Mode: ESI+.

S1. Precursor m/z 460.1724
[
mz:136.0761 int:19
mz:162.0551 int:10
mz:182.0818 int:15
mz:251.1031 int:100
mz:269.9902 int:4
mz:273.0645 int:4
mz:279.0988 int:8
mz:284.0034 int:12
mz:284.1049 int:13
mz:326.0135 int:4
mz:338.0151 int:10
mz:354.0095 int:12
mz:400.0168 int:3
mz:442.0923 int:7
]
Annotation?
C22H26N3O8+; most likely C22H25N3O8 as [M+H]+. No structure assigned. CE 25.
Structure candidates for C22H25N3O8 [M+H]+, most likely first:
20% Asp-Tyr-Tyr, NC(CC(=O)O)C(=O)NC(Cc1ccc(O)cc1)C(=O)NC(Cc1ccc(O)cc1)C(=O)O
15% Tyr-Asp-Tyr, NC(Cc1ccc(O)cc1)C(=O)NC(CC(=O)O)C(=O)NC(Cc1ccc(O)cc1)C(=O)O
65% none of these

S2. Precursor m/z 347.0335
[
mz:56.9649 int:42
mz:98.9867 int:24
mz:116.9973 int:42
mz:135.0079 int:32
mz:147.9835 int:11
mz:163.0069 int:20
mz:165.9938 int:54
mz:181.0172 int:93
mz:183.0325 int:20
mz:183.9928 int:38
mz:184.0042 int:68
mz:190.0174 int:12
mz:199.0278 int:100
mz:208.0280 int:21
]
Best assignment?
Unknown. CE 60.

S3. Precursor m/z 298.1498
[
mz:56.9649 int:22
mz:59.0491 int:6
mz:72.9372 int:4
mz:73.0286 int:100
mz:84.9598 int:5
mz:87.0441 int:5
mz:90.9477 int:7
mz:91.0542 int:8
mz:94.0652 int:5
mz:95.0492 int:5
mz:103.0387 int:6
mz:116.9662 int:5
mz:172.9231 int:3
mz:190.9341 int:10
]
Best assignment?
Low-mass fragments fit 103.0387 C4H7O3+, 94.0652 C6H8N+, 91.0542 C7H7+, 87.0441 C4H7O2+, 73.0286 C3H5O2+, 59.0491 C3H7O+. Candidate ion formulas, none certain: C11H24NO8+ (52% of fragment height). CE 80.

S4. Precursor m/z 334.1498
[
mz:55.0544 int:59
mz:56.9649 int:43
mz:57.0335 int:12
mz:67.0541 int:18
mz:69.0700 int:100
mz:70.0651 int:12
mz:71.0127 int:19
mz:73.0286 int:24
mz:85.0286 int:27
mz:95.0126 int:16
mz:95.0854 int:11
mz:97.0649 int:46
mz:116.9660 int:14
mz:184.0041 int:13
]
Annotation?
Best ion formula, uncertain: C14H24NO8+. CE 80.

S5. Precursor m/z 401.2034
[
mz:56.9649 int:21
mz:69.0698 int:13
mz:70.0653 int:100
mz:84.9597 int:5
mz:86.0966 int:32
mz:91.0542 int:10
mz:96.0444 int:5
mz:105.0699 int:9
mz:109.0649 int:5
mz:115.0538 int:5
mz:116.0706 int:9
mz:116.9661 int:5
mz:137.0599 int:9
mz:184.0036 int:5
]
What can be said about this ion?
C17H29N4O7+; most likely C17H28N4O7 as [M+H]+. No structure assigned. This scan alone may not settle the call. CE 80.

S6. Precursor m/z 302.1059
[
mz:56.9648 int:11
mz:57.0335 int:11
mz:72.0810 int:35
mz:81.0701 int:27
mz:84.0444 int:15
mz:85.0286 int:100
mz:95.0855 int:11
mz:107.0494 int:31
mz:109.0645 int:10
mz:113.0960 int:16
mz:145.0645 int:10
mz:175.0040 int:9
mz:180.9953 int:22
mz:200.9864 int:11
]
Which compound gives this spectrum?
C13H20NO5S+; most likely C13H19NO5S as [M+H]+. No structure assigned. CE 50.

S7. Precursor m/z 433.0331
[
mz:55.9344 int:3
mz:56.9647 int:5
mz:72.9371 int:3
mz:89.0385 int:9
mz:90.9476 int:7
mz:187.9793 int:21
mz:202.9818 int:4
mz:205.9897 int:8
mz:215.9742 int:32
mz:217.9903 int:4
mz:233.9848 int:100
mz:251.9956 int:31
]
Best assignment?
Low-mass fragments fit 89.0385 C7H5+. CE 80.

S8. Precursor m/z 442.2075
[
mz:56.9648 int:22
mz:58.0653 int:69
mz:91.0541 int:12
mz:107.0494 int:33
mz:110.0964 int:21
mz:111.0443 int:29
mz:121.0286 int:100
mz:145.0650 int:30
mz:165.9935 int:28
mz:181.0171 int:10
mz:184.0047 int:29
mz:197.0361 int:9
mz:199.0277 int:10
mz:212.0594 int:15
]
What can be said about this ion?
Low-mass fragments fit 111.0443 C6H7O2+, 110.0964 C7H12N+, 107.0494 C7H7O+, 91.0541 C7H7+, 58.0653 C3H8N+. CE 80.

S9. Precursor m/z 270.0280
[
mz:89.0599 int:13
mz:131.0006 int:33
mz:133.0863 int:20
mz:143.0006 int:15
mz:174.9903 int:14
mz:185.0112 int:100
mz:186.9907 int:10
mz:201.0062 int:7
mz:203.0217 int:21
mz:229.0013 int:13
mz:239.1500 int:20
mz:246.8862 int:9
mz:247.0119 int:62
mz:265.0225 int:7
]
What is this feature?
Low-mass fragments fit 89.0599 C4H9O2+. CE 20.

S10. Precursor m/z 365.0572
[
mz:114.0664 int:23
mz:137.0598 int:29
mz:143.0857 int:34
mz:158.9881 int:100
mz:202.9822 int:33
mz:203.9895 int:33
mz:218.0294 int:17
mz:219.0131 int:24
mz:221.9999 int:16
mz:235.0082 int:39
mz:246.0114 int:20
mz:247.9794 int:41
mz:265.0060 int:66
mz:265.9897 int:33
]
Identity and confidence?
Low-mass fragments fit 143.0857 C11H11+, 114.0664 C4H8N3O+. CE 50.

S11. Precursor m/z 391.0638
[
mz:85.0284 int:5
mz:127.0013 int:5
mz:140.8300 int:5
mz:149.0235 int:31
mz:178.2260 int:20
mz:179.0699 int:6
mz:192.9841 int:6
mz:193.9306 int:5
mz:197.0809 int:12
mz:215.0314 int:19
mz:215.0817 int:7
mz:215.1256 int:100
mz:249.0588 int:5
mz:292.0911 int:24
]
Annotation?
Precursor loses C6H8O6 to 215.0314. Ion formula C16H16NaO10+; adduct and structure open. This scan alone may not settle the call. Much of the strong signal is not assigned to this ion. CE 40.

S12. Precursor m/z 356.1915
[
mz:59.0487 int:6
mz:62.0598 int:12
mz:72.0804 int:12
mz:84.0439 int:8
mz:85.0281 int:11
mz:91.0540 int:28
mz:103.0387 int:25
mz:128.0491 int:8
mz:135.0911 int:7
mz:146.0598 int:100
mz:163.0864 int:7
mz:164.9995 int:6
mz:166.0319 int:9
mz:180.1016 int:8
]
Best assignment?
Ion formula C14H30NO9+; adduct and structure open. This scan alone may not settle the call. CE 50.

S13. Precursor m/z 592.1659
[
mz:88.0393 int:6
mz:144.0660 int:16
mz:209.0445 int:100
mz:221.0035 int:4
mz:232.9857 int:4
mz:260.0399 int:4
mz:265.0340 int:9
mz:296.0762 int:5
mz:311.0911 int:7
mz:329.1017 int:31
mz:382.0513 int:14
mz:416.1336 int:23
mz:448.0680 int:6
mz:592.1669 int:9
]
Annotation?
Precursor loses C6H8O6 to 416.1336. Fragments: 329.1017 C18H17O6+, 209.0445 C10H9O5+. Best ion formula, uncertain: C27H30NO14+. CE 30.

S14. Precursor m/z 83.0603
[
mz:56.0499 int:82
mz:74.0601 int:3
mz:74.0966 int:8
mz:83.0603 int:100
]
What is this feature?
Precursor loses HCN to 56.0499. C4H7N2+; most likely C4H6N2 as [M+H]+. No structure assigned. CE 40.
Structure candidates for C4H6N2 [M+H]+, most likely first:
35% Fomepizole, Cc1cn[nH]c1
5% 4-methylimidazole, Cc1cnc[nH]1
4% N-methylpyrazole, Cn1cccn1
3% 5-methyl-1H-pyrazole, Cc1ccn[nH]1
3% 1-Methylimidazole, Cn1ccnc1
50% none of these

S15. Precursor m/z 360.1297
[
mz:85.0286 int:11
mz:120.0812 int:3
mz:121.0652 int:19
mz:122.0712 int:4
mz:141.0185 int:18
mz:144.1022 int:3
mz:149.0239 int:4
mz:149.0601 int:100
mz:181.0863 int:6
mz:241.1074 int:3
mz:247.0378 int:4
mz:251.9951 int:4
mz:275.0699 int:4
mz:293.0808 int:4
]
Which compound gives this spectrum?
C15H22NO9+; most likely C15H18O9 as [M+NH4]+. No structure assigned. CE 30.

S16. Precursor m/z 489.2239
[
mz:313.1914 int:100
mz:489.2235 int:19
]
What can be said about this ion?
Precursor loses C6H8O6 to 313.1914. Best ion formula, uncertain: C25H33N2O8+. CE 20.

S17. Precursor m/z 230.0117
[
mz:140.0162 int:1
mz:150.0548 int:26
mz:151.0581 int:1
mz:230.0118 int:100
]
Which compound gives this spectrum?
Precursor loses SO3 to 150.0548. Best ion formula, uncertain: C8H8NO5S+. CE 10.

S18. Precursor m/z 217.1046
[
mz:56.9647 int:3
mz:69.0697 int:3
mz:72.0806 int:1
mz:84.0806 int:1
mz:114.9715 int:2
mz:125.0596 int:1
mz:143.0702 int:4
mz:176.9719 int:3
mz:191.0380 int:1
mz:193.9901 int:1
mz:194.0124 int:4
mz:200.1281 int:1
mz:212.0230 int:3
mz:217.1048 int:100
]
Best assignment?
Low-mass fragments fit 143.0702 C7H11O3+, 84.0806 C5H10N+, 72.0806 C4H10N+. Commonly read as 84.0806 (lysine or pipecolate immonium), though other structures fit. CE 25.

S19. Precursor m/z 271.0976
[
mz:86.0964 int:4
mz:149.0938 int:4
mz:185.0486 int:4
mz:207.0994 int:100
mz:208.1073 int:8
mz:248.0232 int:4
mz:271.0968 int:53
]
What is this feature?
Unassigned. CE 20.

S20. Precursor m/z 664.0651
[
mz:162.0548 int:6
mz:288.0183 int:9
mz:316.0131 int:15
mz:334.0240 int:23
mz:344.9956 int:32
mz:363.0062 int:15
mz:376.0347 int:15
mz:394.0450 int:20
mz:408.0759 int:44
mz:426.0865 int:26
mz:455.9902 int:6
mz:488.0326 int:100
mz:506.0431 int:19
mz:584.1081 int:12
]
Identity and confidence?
Precursor loses SO3 to 584.1081, C6H8O6 to 488.0326. CE 25.

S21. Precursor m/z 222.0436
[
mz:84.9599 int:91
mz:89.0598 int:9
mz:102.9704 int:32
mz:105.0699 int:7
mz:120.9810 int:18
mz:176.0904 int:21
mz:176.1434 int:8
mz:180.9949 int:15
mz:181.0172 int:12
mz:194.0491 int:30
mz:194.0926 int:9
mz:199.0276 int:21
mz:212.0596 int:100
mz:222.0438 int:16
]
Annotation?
Precursor loses CO to 194.0491. Low-mass fragments fit 105.0699 C8H9+, 89.0598 C4H9O2+. CE 20.

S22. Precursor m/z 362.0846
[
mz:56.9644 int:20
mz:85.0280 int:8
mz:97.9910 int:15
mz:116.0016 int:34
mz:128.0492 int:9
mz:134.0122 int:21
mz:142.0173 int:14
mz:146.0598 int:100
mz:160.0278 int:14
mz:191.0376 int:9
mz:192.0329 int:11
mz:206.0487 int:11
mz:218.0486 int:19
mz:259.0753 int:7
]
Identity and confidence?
Low-mass fragments fit 146.0598 C9H8NO+. CE 50.

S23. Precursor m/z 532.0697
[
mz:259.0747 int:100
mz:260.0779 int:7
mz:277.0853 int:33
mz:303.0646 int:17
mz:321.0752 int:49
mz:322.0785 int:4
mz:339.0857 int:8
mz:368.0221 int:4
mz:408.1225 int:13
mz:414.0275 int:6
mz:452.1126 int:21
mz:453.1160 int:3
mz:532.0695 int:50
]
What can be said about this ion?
Precursor loses SO3 to 452.1126. Candidate ion formulas, none certain: C19H22N3O11S2+ (97% of fragment height). CE 20.

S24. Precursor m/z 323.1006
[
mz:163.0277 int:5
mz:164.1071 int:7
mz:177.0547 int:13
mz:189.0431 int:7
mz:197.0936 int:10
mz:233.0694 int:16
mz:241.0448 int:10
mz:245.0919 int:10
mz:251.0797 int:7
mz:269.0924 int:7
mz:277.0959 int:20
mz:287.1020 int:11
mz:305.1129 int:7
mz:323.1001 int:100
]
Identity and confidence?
Precursor loses CH2O2 to 277.0959. Low-mass fragments fit 164.1071 C10H14NO+. Candidate ion formulas, none certain: C11H20N2O7P+ (46% of fragment height). CE 30.

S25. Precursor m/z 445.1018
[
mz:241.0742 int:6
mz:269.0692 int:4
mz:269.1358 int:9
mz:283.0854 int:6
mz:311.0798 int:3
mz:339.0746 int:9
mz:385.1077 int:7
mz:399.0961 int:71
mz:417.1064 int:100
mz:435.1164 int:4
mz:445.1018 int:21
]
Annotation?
Precursor loses CO to 417.1064, CH2O2 to 399.0961. Candidate ion formulas, none certain: C22H18N2NaO7+ (69% of fragment height); C19H26ClN2O4S2+ (77% of fragment height). CE 15.

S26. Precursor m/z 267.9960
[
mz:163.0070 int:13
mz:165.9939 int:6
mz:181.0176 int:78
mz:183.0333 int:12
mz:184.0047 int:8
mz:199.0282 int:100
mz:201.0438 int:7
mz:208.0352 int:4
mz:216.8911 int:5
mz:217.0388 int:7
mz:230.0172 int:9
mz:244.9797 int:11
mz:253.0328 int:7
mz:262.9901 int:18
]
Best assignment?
Reads as metal adduct ion. CE 30.

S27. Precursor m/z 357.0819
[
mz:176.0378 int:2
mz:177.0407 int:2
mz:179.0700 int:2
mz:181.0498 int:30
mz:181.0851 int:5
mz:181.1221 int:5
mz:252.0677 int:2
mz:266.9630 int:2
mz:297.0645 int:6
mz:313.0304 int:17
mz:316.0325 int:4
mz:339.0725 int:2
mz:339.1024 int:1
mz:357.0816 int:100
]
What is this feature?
Precursor loses C6H8O6 to 181.0498. Best ion formula, uncertain: C15H17O10+. CE 10.

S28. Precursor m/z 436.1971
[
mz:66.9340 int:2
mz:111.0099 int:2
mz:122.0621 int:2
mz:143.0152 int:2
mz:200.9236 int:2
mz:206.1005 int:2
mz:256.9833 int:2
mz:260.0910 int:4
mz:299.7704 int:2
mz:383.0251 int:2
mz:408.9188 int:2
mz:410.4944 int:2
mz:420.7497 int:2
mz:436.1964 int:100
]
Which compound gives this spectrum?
Ion formula C22H30NO8+; adduct and structure open. This scan alone may not settle the call. CE 10.

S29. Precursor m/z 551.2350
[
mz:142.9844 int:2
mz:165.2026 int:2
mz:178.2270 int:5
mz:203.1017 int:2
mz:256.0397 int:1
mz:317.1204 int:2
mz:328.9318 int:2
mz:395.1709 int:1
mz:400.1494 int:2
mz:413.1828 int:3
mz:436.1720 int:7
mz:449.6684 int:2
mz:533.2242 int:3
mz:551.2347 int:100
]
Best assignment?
Precursor loses H2O to 533.2242. C25H35N4O10+; most likely C25H34N4O10 as [M+H]+. No structure assigned. This scan alone may not settle the call. CE 10.

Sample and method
Study organism: Homo sapiens
Data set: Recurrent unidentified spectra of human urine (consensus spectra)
